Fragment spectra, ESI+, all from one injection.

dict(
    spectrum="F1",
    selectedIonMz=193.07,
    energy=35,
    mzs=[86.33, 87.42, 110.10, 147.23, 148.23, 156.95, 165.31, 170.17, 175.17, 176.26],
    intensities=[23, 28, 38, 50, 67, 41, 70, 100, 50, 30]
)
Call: Tentative composition C7H13O6+. The call may need more than this one scan. Elutes at 6.9 min.

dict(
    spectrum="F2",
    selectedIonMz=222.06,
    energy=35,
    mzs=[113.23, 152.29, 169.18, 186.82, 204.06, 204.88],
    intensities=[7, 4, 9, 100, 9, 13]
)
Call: Tentative composition C7H12NO7+. The call may need more than this one scan. Elutes at 7.1 min.

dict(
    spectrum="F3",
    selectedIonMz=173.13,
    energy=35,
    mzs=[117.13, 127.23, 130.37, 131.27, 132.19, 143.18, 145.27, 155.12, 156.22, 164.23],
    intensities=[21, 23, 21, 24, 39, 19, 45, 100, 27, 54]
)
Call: Tentative composition C8H17N2O2+. The call may need more than this one scan. Elutes at 10.5 min.

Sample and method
Species named by the depositors: Spinacia oleracea
Instrument: LTQ-FT (Thermo Fisher Scientific)
This injection: organism: Spinacia oleracea; cultivar: Kanaji; tissue: leaf
Data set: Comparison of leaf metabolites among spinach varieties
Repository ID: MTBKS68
